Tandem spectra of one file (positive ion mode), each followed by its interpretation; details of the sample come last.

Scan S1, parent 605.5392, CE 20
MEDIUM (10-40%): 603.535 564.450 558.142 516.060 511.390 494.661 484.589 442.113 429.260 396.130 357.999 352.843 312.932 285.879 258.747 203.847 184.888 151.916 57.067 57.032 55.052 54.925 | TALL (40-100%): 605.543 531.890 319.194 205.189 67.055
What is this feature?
Best ion formula, uncertain: C39H73O4+. This scan alone may not settle the call. Some main peaks are unassigned, so the spectrum may be mixed. Retention time: 13.7 min.

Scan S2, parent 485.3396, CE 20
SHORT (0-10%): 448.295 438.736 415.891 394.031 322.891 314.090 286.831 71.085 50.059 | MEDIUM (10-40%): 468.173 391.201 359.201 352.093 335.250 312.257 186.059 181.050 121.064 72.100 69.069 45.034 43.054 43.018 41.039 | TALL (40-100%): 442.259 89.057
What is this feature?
Low-mass fragments fit 89.057 C4H9O2+, 71.085 C5H11+, 69.069 C5H9+, 45.034 C2H5O+, 43.054 C3H7+, 43.018 C2H3O+, 41.039 C3H5+. Possible markers: 89.057 (polyethylene glycol unit). Retention time: 13.6 min.

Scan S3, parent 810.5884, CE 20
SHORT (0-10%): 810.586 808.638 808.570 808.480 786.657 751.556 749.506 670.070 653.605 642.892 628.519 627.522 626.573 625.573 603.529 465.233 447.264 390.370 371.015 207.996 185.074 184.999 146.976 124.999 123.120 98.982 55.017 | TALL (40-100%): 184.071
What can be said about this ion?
Ion C46H85NO8P+, likely [M+H]+ of C46H84NO8P; structure open. Class: Glycerophospholipids. This scan alone may not settle the call. (p = 0.86). Retention time: 13.6 min.
Peaks:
- m/z 184.071 C5H15NO4P+

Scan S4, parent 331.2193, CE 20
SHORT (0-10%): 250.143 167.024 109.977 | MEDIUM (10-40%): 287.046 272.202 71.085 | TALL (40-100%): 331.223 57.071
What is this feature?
Low-mass fragments fit 71.085 C5H11+, 57.071 C4H9+. Retention time: 13.6 min.

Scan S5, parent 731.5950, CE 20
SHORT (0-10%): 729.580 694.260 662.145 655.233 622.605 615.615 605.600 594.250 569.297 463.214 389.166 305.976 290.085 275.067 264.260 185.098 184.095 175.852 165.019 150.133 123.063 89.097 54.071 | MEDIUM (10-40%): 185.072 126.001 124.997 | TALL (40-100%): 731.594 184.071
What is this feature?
The ion is C41H84N2O6P+. This scan alone may not settle the call. (p = 0.91). Retention time: 13.7 min.
Peaks:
- m/z 731.594 precursor
- m/z 184.071 C5H15NO4P+

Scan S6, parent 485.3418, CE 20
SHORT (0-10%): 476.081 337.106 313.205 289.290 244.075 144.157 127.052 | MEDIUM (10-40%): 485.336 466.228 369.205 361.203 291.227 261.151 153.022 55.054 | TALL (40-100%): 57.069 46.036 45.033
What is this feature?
Low-mass fragments fit 57.069 C4H9+, 55.054 C4H7+, 45.033 C2H5O+. Retention time: 13.6 min.

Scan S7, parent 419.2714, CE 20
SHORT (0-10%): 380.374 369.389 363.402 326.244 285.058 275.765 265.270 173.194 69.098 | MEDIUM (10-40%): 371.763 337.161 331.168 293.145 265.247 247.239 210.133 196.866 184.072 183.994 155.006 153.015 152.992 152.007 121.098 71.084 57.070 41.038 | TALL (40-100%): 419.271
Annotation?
Low-mass fragments fit 71.084 C5H11+, 57.070 C4H9+, 41.038 C3H5+. Retention time: 13.6 min.

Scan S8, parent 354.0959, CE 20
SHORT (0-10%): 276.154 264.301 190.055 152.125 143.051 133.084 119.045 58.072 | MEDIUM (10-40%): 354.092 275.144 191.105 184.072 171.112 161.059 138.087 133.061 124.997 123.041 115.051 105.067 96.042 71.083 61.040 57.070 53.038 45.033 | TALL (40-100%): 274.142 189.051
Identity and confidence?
The ion is C16H20NO6S+. This scan alone may not settle the call. Retention time: 13.6 min.

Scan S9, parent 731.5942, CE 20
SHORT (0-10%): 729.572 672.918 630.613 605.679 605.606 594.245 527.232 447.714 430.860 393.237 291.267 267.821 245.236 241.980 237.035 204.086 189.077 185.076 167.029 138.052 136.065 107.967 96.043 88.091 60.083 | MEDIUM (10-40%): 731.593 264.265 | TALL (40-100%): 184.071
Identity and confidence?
Best ion formula, uncertain: C41H84N2O6P+. (p = 0.55). Retention time: 13.7 min.
Peaks:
- m/z 291.267 C20H35O+
- m/z 264.265 C18H34N+
- m/z 184.071 C5H15NO4P+
- m/z 96.043 C5H6NO+

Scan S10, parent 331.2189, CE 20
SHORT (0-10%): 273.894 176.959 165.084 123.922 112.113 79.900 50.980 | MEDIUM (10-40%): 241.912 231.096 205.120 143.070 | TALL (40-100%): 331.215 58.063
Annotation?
Low-mass fragments fit 112.113 C7H14N+, 58.063 C3H8N+. Retention time: 13.7 min.

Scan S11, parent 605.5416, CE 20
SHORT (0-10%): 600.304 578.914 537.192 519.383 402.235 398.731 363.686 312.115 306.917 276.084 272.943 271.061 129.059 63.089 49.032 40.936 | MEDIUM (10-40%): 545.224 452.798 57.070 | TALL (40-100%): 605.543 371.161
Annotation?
The ion is C39H73O4+. This scan alone may not settle the call. Retention time: 13.6 min.

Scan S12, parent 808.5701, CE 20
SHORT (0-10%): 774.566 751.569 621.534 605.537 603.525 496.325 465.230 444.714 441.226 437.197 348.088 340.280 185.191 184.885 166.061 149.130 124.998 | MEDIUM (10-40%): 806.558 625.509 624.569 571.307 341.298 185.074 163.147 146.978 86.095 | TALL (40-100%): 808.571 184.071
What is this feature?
Best ion formula, uncertain: C46H83NO8P+. This scan alone may not settle the call. (p = 0.68). Retention time: 13.7 min.
Peaks:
- m/z 751.569 C44H80O7P+ loss of C2H3NO
- m/z 624.569 C42H74NO2+ loss of C4H9O6P
- m/z 340.280 C20H38NO3+
- m/z 185.191 C12H25O+
- m/z 184.071 C5H15NO4P+
- m/z 166.061 C5H13NO3P+
- m/z 163.147 C12H19+
- m/z 149.130 C11H17+
- m/z 124.998 C2H6O4P+
- m/z 86.095 C5H12N+

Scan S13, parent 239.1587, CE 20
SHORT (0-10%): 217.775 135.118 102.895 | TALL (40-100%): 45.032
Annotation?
Best ion formula, uncertain: C12H24NaO3+. Another ion of the same compound would help confirm this. (p = 0.55). Retention time: 13.7 min.
Peaks:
- m/z 135.118 C10H15+ loss of C2H9NaO3
- m/z 45.032 C2H5O+ loss of C10H19NaO2

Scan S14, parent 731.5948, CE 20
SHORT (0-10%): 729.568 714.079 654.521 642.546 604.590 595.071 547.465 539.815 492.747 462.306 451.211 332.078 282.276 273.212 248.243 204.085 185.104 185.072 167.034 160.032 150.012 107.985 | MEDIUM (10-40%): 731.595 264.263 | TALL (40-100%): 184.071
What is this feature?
Best ion formula, uncertain: C41H84N2O6P+. (p = 0.65). Retention time: 13.7 min.
Peaks:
- m/z 731.595 precursor
- m/z 184.071 C5H15NO4P+
- m/z 107.985 CH3NO3P+

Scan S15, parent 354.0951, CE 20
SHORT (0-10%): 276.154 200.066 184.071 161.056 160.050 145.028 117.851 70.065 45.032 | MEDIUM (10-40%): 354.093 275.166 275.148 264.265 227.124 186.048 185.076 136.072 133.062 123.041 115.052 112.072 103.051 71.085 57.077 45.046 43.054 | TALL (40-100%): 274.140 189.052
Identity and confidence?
Ion C16H20NO6S+, likely [M+H]+ of C16H19NO6S; structure open. This scan alone may not settle the call. (p = 0.88). Retention time: 13.6 min.
Peaks:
- m/z 274.140 C16H20NO3+ loss of SO3
- m/z 189.052 C11H9O3+ loss of C5H11NO3S
- m/z 145.028 C9H5O2+
- m/z 115.052 C9H7+
- m/z 71.085 C5H11+
- m/z 70.065 C4H8N+
- m/z 45.032 C2H5O+
- m/z 43.054 C3H7+

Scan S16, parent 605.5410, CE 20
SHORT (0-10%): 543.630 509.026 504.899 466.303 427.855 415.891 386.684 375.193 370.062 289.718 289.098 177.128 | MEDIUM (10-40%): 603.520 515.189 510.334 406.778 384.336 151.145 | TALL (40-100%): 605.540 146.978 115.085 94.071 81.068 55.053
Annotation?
The ion is C39H73O4+. This scan alone may not settle the call. Some main peaks are unassigned, so the spectrum may be mixed. Retention time: 13.6 min.

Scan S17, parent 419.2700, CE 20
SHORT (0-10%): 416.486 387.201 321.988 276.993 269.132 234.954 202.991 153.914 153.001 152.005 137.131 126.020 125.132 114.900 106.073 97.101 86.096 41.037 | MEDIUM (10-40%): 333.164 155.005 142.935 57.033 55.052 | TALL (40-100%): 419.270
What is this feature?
Low-mass fragments fit 125.132 C9H17+, 97.101 C7H13+, 86.096 C5H12N+, 57.033 C3H5O+, 41.037 C3H5+. Possible markers: 86.096 (leucine or isoleucine immonium). Retention time: 13.7 min.

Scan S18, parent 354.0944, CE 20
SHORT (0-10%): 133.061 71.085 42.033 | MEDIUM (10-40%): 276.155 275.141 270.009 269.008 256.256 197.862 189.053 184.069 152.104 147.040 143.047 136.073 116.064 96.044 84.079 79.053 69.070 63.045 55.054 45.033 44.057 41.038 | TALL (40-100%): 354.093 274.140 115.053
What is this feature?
Mass differences fit SO3 to 274.140. Low-mass fragments fit 84.079 C5H10N+, 71.085 C5H11+, 69.070 C5H9+, 63.045 C2H7O2+, 55.054 C4H7+, 45.033 C2H5O+, 42.033 C2H4N+, 41.038 C3H5+. Tentative formulas, best first: C11H20N3O8S+ (76% of fragment height). Retention time: 13.7 min.

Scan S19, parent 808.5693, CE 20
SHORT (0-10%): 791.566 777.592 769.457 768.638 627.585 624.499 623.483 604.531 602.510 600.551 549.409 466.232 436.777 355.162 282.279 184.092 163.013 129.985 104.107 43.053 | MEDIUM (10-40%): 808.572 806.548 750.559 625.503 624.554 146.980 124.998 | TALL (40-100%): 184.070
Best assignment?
Best ion formula, uncertain: C42H83NO11P+. (p = 0.58). Retention time: 13.7 min.
Ranked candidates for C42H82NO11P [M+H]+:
- CCCCCCCCCCCCCCCC(=O)OCC(COP(=O)([O-])OCC[N+](C)(C)C)OC(=O)CCCCCCCC1OOC(CCCCCCCC)O1 (0.44)
- none of these (0.56)
Peaks:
- m/z 808.572 precursor
- m/z 750.559 C40H81NO9P+ loss of C2H2O2
- m/z 624.554 C38H74NO5+ loss of C4H9O6P
- m/z 623.483 C37H67O7+ loss of C5H16NO4P
- m/z 282.279 C18H36NO+
- m/z 184.070 C5H15NO4P+
- m/z 163.013 C5H8O4P+
- m/z 124.998 C2H6O4P+
- m/z 104.107 C5H14NO+
- m/z 43.053 C3H7+

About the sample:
Organism: Homo sapiens
MS platform: Bruker TIMS tof MS
Study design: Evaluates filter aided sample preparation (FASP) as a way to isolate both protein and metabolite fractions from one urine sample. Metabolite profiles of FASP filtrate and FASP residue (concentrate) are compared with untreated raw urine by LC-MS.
Extract: FASP filtrate
Material: urine
Sample: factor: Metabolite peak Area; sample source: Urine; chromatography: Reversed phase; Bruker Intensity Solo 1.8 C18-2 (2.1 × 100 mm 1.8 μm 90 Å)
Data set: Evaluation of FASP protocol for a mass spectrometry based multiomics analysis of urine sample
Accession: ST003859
